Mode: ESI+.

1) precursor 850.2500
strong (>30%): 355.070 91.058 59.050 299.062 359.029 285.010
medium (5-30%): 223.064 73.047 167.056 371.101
Reads as siloxane background ion. Confidence 0.95. RT = 6.8 min

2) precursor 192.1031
strong (>30%): 146.097 [C10H12N+ (loss of CH2O2)] 128.107 146.060 [C9H8NO+ (loss of C2H6O)] 149.082
medium (5-30%): 120.081 [C8H10N+ (loss of C3H4O2)] 108.905 192.102 [C11H14NO2+ precursor] 150.103 151.098 149.931
Ion formula probably C11H14NO2+. The call may need more than this one scan. Confidence 0.64. RT = 7.6 min

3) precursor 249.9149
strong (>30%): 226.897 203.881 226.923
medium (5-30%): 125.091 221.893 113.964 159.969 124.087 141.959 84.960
Reads as inorganic or metal-containing ion. Confidence 0.65. RT = 7.7 min

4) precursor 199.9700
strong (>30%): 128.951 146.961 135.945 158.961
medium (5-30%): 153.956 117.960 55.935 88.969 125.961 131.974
Reads as inorganic or metal-containing ion. Confidence 0.80. RT = 7.8 min

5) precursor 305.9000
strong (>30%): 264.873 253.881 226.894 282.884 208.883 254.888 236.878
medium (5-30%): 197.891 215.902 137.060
Reads as inorganic or metal-containing ion. Confidence 0.80. RT = 8.3 min

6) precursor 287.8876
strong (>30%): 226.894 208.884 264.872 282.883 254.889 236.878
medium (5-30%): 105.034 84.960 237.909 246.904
Reads as inorganic or metal-containing ion. Confidence 0.80. RT = 8.4 min

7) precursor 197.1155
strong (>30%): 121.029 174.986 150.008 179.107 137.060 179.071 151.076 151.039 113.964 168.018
No confident formula. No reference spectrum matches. RT = 8.4 min

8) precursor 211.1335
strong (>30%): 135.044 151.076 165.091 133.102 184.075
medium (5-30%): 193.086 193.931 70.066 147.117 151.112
Precursor loses C2H6O to 165.091, C2H4O2 to 151.112, CH2O2 + H2O to 147.117. Small ions: 147.117 C11H15+, 133.102 C10H13+. No confident formula. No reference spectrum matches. RT = 8.5 min

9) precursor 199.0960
strong (>30%): 140.047 [C7H8O3+•] 74.097 95.049 [C6H7O+ (loss of C4H8O3)]
medium (5-30%): 135.081 [C9H11O+ (loss of CH2O2 + H2O)] 93.070 [C7H9+ (loss of C3H6O4)] 155.071 [C8H11O3+ (loss of C2H4O)] 181.086 [C10H13O3+ (loss of H2O)] 153.091 [C9H13O2+ (loss of CH2O2)] 123.044 [C7H7O2+ (loss of C3H8O2)] 100.076
Ion C10H15O4+, likely [M+H]+ of C10H14O4; structure open. Confidence 0.79. RT = 9.0 min

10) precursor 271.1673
strong (>30%): 253.160 [C18H21O+ (loss of H2O)] 159.081 [C11H11O+ (loss of C7H12O)] 133.065 [C9H9O+ (loss of C9H14O)] 157.065 [C11H9O+ (loss of C7H14O)] 95.086 [C7H11+ (loss of C11H12O2)] 271.170 [C18H23O2+ precursor] 81.070 [C6H9+ (loss of C12H14O2)] 130.050 225.092 69.070 [C5H9+]
Ion formula probably C18H23O2+. Confidence 0.80. RT = 9.0 min

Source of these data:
Organism or sample type: Homo sapiens
Mass spectrometer: Q Exactive
Clinical group: healthy
Method: C18 positive ESI, Q Exactive
Material: urine
Extract: methanol
Dataset: Amerindians UrbanizationGradient
Tags: feces, urine, skin, urban
Repository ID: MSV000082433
